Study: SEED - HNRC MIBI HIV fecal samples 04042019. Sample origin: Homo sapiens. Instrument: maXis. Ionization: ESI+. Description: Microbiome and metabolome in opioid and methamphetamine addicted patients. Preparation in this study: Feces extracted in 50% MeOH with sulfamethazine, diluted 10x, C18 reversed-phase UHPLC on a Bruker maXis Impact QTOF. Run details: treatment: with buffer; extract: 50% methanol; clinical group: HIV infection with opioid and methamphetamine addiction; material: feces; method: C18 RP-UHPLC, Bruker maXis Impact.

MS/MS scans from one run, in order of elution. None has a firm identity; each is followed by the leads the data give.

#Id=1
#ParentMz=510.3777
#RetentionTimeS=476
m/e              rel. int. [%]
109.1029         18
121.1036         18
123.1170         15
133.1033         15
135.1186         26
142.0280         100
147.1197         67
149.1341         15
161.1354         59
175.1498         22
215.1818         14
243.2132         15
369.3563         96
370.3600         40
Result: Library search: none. No formula scored well. Precursor loses C2H8NO4P to 369.3563. Small ions: 123.1170 C9H15+.

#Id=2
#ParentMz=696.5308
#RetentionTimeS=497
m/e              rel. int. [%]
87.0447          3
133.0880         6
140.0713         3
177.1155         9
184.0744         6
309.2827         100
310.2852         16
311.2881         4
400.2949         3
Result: Best ion formula, uncertain: C36H74NO11+. Much of the strong signal is not assigned to this ion.

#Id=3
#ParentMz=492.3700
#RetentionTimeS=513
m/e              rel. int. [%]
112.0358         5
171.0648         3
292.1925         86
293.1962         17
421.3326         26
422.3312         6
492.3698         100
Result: Best ion formula, uncertain: C27H51NNaO5+. A better scan would help confirm this.

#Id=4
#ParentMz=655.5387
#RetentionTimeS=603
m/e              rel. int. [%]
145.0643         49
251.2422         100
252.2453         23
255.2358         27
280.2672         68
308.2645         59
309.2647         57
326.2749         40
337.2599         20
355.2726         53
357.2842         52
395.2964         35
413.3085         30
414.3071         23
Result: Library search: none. No formula scored well.

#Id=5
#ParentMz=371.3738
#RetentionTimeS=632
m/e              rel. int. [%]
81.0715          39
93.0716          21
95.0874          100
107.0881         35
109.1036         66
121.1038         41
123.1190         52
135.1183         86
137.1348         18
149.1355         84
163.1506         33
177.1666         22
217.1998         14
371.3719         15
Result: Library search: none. No formula scored well.

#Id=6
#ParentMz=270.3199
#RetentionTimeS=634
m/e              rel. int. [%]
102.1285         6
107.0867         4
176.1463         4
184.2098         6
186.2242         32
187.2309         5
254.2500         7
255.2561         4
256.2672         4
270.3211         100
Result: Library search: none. No formula scored well.

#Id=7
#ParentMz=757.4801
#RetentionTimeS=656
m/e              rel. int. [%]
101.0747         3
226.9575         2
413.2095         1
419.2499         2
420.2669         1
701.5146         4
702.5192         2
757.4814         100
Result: Best ion formula, uncertain: C39H70N2O10P+. A better scan would help confirm this.

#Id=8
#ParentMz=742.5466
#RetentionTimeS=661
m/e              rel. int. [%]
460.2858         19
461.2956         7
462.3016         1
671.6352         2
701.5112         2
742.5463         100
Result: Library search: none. Ranked ion formulas (unconfirmed): C41H76NO10+, score 0.12.

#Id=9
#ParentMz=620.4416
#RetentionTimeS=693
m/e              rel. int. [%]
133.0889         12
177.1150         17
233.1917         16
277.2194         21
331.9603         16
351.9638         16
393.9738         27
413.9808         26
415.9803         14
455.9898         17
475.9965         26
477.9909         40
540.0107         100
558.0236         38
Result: The ion is C32H62NO10+. A better scan would help confirm this. Much of the strong signal is not assigned to this ion.

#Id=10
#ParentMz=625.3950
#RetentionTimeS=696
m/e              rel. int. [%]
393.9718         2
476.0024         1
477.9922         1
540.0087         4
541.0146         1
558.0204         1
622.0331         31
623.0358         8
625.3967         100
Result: The ion is C32H58NaO10+. Another ion of the same compound would help confirm this.

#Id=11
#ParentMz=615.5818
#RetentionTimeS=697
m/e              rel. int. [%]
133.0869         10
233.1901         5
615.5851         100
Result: Reads as inorganic or metal-containing ion. A better scan would help confirm this. Confidence 0.78.

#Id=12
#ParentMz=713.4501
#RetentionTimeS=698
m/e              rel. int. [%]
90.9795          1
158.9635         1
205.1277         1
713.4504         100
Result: Best ion formula, uncertain: C36H66NaO12+. Another ion of the same compound would help confirm this.

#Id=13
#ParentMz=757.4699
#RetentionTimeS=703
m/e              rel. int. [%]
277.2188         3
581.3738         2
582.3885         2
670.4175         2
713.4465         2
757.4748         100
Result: Best ion formula, uncertain: C38H70NaO13+. Another ion of the same compound would help confirm this.

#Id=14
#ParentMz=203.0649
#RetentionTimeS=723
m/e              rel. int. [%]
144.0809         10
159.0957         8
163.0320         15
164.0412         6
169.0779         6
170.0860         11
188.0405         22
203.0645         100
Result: C11H11N2S+; most likely C11H10N2S as [M+H]+. No structure assigned. Likely class: Benzimidazoles. Confidence 0.81.
Candidates, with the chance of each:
- 1,6-dimethyl-[1,3]thiazolo[3,2-a]benzimidazole, Cc1ccc2c(c1)nc1scc(C)n12 as [M+H]+ (27%)
- 1,4-dimethyl-[1,3]thiazolo[3,2-a]benzimidazol-4-ium, Cc1csc2n1c1ccccc1[n+]2C as [M]+ (15%)
- Cc1ccc2nc3scc(C)n3c2c1 as [M+H]+ (in silico) (10%)
- not listed (48%)
Annotated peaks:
- m/z 144.0809 C10H10N+ loss of CHNS
- m/z 163.0320 C8H7N2S+ loss of C3H4
- m/z 203.0645 C11H11N2S+ precursor

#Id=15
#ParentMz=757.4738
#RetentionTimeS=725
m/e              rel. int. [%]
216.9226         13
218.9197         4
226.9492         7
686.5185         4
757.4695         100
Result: The ion is C38H70NaO13+. Another ion of the same compound would help confirm this.

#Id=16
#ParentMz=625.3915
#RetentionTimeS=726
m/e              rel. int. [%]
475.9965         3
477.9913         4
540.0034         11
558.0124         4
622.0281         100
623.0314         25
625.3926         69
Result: The ion is C32H58NaO10+. Another ion of the same compound would help confirm this. Much of the strong signal is not assigned to this ion.

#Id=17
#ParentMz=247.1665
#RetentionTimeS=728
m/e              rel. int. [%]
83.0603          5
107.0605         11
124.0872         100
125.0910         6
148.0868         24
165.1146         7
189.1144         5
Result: Best ion formula, uncertain: C12H19N6+. Confidence 0.74.
Annotated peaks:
- m/z 83.0603 C4H7N2+ loss of C8H12N4
- m/z 107.0605 C6H7N2+ loss of C6H12N4
- m/z 124.0872 C6H10N3+ loss of C6H9N3
- m/z 148.0868 C8H10N3+ loss of C4H9N3
- m/z 165.1146 C8H13N4+ loss of C4H6N2
- m/z 189.1144 C10H13N4+ loss of C2H6N2

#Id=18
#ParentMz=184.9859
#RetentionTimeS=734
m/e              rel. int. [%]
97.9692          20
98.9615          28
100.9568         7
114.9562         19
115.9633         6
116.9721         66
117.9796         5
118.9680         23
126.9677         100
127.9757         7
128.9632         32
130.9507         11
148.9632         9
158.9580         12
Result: Reads as inorganic or metal-containing ion. Confidence 0.80.

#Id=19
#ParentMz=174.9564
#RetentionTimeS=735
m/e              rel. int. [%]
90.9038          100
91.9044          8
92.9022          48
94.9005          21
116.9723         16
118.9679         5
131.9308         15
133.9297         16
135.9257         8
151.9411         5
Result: Reads as inorganic or metal-containing ion. Confidence 0.80.

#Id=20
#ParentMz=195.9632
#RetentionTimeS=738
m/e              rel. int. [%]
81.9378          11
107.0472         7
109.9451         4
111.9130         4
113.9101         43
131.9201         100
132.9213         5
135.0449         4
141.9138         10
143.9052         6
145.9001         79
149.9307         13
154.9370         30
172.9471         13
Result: Reads as inorganic or metal-containing ion. Confidence 0.80.

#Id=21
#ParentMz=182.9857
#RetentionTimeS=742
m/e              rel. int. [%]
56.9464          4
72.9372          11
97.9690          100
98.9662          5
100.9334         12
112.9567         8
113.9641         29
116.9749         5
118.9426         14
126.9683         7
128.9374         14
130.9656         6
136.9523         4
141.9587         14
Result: Reads as inorganic or metal-containing ion. Confidence 0.80.
